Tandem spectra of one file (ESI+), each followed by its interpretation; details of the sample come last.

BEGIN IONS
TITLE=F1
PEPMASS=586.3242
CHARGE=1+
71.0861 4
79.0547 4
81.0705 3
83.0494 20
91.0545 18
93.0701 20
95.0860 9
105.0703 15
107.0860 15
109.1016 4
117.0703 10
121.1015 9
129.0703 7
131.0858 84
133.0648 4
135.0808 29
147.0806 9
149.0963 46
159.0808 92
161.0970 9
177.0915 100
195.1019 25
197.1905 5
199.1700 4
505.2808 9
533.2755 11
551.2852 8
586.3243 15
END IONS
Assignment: Low-mass fragments fit 131.0858 C10H11+, 129.0703 C10H9+, 121.1015 C9H13+, 117.0703 C9H9+, 107.0860 C8H11+, 105.0703 C8H9+, 95.0860 C7H11+, 93.0701 C7H9+, 91.0545 C7H7+. Commonly read as 91.0545 (benzyl or tropylium), though other structures fit. Candidate ion formulas, none certain: C29H48NO11+ (100% of fragment height). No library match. Observed at 552 s.

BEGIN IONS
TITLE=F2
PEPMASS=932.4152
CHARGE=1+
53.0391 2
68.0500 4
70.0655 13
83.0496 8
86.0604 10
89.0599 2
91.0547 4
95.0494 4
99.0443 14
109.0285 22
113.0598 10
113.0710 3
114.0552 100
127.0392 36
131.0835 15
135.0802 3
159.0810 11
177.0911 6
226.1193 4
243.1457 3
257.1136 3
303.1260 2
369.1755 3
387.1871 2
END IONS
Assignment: Low-mass fragments fit 114.0552 C5H8NO2+, 86.0604 C4H8NO+, 70.0655 C4H8N+. No confident formula. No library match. Observed at 295 s.

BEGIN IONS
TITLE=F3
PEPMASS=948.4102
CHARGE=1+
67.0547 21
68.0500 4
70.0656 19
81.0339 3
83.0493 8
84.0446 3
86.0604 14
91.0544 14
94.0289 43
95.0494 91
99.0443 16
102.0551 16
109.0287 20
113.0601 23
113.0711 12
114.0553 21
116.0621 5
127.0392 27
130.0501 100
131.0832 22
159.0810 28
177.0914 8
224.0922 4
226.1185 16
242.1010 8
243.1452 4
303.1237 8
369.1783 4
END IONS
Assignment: Low-mass fragments fit 114.0553 C5H8NO2+, 113.0711 C5H9N2O+, 102.0551 C4H8NO2+, 91.0544 C7H7+, 86.0604 C4H8NO+, 70.0656 C4H8N+, 67.0547 C5H7+. Commonly read as 70.0656 (proline immonium), though other structures fit. No confident formula. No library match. Observed at 292 s.

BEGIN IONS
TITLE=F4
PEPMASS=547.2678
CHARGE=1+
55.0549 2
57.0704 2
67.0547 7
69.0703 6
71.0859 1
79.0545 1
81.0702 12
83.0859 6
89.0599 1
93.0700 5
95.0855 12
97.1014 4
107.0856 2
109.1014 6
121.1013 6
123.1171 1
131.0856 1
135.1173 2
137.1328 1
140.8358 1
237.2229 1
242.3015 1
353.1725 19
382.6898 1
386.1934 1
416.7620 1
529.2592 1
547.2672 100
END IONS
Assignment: Candidate ion formulas, none certain: C33H39O7+ (97% of fragment height). If C33H39O7+: fragments: 529.2592 C33H37O6+, 353.1725 C22H25O4+, 237.2229 C16H29O+, 137.1328 C10H17+, 135.1173 C10H15+, 131.0856 C10H11+, 123.1171 C9H15+, 121.1013 C9H13+, 109.1014 C8H13+, 107.0856 C8H11+, 97.1014 C7H13+, 95.0855 C7H11+, 93.0700 C7H9+, 83.0859 C6H11+, 81.0702 C6H9+, 79.0545 C6H7+, 71.0859 C5H11+, 69.0703 C5H9+, 67.0547 C5H7+, 57.0704 C4H9+, 55.0549 C4H7+. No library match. Observed at 548 s.

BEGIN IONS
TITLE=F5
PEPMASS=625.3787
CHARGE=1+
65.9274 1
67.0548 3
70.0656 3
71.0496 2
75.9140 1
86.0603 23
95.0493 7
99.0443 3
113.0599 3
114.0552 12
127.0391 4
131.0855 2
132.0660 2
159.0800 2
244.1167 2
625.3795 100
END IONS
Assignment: Low-mass fragments fit 131.0855 C10H11+, 114.0552 C5H8NO2+, 86.0603 C4H8NO+, 70.0656 C4H8N+, 67.0548 C5H7+. No confident formula. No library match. Observed at 276 s.

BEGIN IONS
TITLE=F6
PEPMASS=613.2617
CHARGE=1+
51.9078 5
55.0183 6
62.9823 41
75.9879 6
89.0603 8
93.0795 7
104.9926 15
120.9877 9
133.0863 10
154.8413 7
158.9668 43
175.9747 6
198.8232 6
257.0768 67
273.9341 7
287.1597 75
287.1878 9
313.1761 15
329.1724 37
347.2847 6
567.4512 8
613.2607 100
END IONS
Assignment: Low-mass fragments fit 89.0603 C4H9O2+, 55.0183 C3H3O+. No confident formula. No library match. Observed at 553 s.

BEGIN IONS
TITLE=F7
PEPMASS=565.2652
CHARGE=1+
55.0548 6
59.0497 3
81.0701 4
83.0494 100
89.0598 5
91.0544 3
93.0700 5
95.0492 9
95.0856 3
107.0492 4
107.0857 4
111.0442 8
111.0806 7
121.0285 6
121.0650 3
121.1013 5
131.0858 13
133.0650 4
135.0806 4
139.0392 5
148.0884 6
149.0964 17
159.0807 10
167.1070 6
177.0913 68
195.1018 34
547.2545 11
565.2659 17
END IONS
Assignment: Ion formula probably C29H41O11+. Observed at 423 s.
Peak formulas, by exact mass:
55.0548 C4H7+
83.0494 C5H7O+
89.0598 C4H9O2+
93.0700 C7H9+
95.0492 C6H7O+
107.0857 C8H11+
111.0442 C6H7O2+
111.0806 C7H11O+
121.0285 C7H5O2+
121.1013 C9H13+
131.0858 C10H11+
139.0392 C7H7O3+
149.0964 C10H13O+
159.0807 C11H11O+
167.1070 C10H15O2+
177.0913 C11H13O2+
195.1018 C11H15O3+
547.2545 C29H39O10+ (H2O lost)
565.2659 C29H41O11+ precursor

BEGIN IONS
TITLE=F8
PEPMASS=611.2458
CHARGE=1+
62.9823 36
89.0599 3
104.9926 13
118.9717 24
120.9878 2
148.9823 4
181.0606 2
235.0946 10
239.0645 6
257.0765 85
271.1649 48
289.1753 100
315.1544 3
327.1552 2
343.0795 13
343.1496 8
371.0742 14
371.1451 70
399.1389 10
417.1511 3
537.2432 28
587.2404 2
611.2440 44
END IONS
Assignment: Ion formula probably C31H40NaO11+. Observed at 566 s.
Peak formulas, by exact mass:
257.0765 C13H14NaO4+
271.1649 C16H24NaO2+
289.1753 C16H26NaO3+
343.1496 C18H24NaO5+
399.1389 C20H24NaO7+
537.2432 C29H38NaO8+ (C2H2O3 lost)
611.2440 C31H40NaO11+ precursor

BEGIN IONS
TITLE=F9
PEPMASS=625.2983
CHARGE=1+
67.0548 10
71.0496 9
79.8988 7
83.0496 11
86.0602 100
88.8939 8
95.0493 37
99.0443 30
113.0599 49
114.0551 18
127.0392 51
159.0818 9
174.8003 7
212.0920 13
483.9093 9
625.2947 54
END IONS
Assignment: Low-mass fragments fit 114.0551 C5H8NO2+, 86.0602 C4H8NO+, 67.0548 C5H7+. No confident formula. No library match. Observed at 271 s.

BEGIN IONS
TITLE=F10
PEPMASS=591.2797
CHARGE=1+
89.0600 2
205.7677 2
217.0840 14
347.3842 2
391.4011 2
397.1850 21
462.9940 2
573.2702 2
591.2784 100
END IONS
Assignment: Mass differences fit H2O to 573.2702. Candidate ion formulas, none certain: C31H43O11+ (68% of fragment height). Top candidate: [M+H]+ of C31H42O11. If C31H43O11+: assigned ions: 573.2702 C31H41O10+, 397.1850 C20H29O8+, 217.0840 C13H13O3+, 89.0600 C4H9O2+. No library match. Observed at 551 s.

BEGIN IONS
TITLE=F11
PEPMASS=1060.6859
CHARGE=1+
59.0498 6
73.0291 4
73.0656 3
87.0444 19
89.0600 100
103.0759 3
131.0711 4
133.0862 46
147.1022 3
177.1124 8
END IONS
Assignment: C48H102NO23+; most likely C48H98O23 as [M+NH4]+. No structure assigned. Observed at 322 s.
Peak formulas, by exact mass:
59.0498 C3H7O+
73.0291 C3H5O2+
87.0444 C4H7O2+
89.0600 C4H9O2+
133.0862 C6H13O3+
177.1124 C8H17O4+

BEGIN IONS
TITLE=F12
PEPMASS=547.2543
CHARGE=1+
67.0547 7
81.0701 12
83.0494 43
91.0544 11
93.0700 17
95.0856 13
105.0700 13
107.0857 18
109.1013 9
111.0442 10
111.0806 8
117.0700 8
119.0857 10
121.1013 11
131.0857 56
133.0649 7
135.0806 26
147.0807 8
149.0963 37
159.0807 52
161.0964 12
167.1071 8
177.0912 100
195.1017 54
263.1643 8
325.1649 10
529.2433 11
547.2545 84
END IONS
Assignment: Ion formula probably C29H39O10+. Observed at 424 s.
Peak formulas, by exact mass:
67.0547 C5H7+
81.0701 C6H9+
83.0494 C5H7O+
91.0544 C7H7+
93.0700 C7H9+
95.0856 C7H11+
105.0700 C8H9+
107.0857 C8H11+
109.1013 C8H13+
111.0442 C6H7O2+
111.0806 C7H11O+
117.0700 C9H9+
119.0857 C9H11+
121.1013 C9H13+
131.0857 C10H11+
133.0649 C9H9O+
135.0806 C9H11O+
147.0807 C10H11O+
149.0963 C10H13O+
159.0807 C11H11O+
161.0964 C11H13O+
167.1071 C10H15O2+
177.0912 C11H13O2+
195.1017 C11H15O3+
263.1643 C16H23O3+
325.1649 C17H25O6+
529.2433 C29H37O9+ (H2O lost)
547.2545 C29H39O10+ precursor

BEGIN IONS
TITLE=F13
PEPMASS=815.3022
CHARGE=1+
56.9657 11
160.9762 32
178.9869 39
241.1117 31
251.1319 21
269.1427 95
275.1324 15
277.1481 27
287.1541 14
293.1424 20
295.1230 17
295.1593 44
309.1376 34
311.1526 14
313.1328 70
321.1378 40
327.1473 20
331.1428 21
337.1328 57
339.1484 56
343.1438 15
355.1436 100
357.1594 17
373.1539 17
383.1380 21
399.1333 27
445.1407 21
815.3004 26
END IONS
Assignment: Ion formula probably C36H56KO18+. This ion alone may not settle the call. Much of the strong signal is not assigned to this ion. Observed at 333 s.

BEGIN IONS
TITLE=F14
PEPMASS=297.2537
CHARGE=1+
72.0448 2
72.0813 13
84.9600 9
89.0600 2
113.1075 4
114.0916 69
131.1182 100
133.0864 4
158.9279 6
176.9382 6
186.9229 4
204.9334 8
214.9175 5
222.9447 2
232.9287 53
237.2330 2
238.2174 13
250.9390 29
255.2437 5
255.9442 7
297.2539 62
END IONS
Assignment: C17H33N2O2+; most likely C17H32N2O2 as [M+H]+. No structure assigned. Observed at 278 s.
Peak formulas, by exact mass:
72.0813 C4H10N+
113.1075 C6H13N2+
114.0916 C6H12NO+
131.1182 C6H15N2O+
238.2174 C15H28NO+ (C2H5NO lost)
255.2437 C15H31N2O+ (C2H2O lost)
297.2539 C17H33N2O2+ precursor
Possible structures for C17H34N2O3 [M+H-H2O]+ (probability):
CCCCCCCCC(O)CC(=O)NCCCCNC(C)=O (in silico) (0.11)
other (0.89)

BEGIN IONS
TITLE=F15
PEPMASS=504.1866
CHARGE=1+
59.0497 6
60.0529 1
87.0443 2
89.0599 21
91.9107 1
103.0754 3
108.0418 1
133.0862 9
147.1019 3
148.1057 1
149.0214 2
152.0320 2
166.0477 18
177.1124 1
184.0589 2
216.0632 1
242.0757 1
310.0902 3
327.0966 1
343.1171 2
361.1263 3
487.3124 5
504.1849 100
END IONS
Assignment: Candidate ion formulas, none certain: C25H30NO10+ (82% of fragment height). If C25H30NO10+: main product ions: 361.1263 C19H21O7+, 343.1171 C19H19O6+, 310.0902 C14H16NO7+, 184.0589 C8H10NO4+, 147.1019 C7H15O3+, 133.0862 C6H13O3+, 103.0754 C5H11O2+, 89.0599 C4H9O2+, 87.0443 C4H7O2+, 59.0497 C3H7O+. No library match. Observed at 276 s.

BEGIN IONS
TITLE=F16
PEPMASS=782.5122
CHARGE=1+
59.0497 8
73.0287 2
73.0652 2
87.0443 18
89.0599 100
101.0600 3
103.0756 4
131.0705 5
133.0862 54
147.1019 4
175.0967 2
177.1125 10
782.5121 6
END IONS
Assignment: Ion formula probably C35H76NO17+. Observed at 279 s.
Peak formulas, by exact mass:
59.0497 C3H7O+
87.0443 C4H7O2+
89.0599 C4H9O2+
131.0705 C6H11O3+
133.0862 C6H13O3+
147.1019 C7H15O3+
177.1125 C8H17O4+
782.5121 C35H76NO17+ precursor

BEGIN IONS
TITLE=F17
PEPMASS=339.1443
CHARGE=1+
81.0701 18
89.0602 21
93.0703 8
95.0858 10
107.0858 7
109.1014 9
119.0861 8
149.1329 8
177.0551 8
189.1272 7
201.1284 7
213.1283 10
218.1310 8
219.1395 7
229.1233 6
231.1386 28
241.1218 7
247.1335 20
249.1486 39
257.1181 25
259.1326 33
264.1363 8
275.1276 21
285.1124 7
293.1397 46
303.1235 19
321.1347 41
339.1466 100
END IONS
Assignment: C17H23O7+; most likely C17H22O7 as [M+H]+. No structure assigned. Observed at 297 s.
Peak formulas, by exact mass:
81.0701 C6H9+
89.0602 C4H9O2+
93.0703 C7H9+
95.0858 C7H11+
107.0858 C8H11+
109.1014 C8H13+
119.0861 C9H11+
149.1329 C11H17+
177.0551 C10H9O3+
189.1272 C13H17O+
201.1284 C14H17O+
213.1283 C15H17O+
219.1395 C14H19O2+
229.1233 C15H17O2+
231.1386 C15H19O2+
241.1218 C16H17O2+ (CH6O5 lost)
247.1335 C15H19O3+ (C2H4O4 lost)
249.1486 C15H21O3+ (C2H2O4 lost)
257.1181 C16H17O3+ (CH6O4 lost)
259.1326 C16H19O3+ (CH4O4 lost)
275.1276 C16H19O4+ (CH2O2 + H2O lost)
285.1124 C17H17O4+ (3 H2O lost)
293.1397 C16H21O5+ (CH2O2 lost)
303.1235 C17H19O5+ (2 H2O lost)
321.1347 C17H21O6+ (H2O lost)
339.1466 C17H23O7+ precursor

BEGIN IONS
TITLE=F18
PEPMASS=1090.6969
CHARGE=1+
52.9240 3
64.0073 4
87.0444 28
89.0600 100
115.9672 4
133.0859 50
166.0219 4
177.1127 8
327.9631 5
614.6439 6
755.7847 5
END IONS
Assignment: Low-mass fragments fit 89.0600 C4H9O2+, 87.0444 C4H7O2+. Commonly read as 89.0600 (polyethylene glycol unit), though other structures fit. No confident formula. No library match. Observed at 312 s.

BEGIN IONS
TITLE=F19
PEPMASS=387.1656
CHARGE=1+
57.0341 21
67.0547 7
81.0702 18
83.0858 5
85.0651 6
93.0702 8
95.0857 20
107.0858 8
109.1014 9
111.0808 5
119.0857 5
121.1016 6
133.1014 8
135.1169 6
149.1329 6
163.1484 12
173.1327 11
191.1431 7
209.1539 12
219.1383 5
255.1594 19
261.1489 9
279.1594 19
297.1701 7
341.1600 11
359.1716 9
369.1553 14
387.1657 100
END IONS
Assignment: Ion formula probably C18H27O9+. Observed at 342 s.
Peak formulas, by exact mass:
57.0341 C3H5O+
67.0547 C5H7+
81.0702 C6H9+
83.0858 C6H11+
85.0651 C5H9O+
93.0702 C7H9+
95.0857 C7H11+
107.0858 C8H11+
109.1014 C8H13+
111.0808 C7H11O+
119.0857 C9H11+
121.1016 C9H13+
133.1014 C10H13+
135.1169 C10H15+
149.1329 C11H17+
163.1484 C12H19+
173.1327 C13H17+
191.1431 C13H19O+
209.1539 C13H21O2+
219.1383 C14H19O2+
255.1594 C14H23O4+
261.1489 C16H21O3+
279.1594 C16H23O4+
297.1701 C16H25O5+ (C2H2O4 lost)
341.1600 C17H25O7+ (CH2O2 lost)
359.1716 C17H27O8+ (CO lost)
369.1553 C18H25O8+ (H2O lost)
387.1657 C18H27O9+ precursor

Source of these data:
Organisms in the study include: Phaeomoniella chlamydospora, Phaeoacremonium aleophilum, Eutypa lata
MS platform: Q Exactive
This injection: material: fungal culture extract
Study: Fungal Siderophores
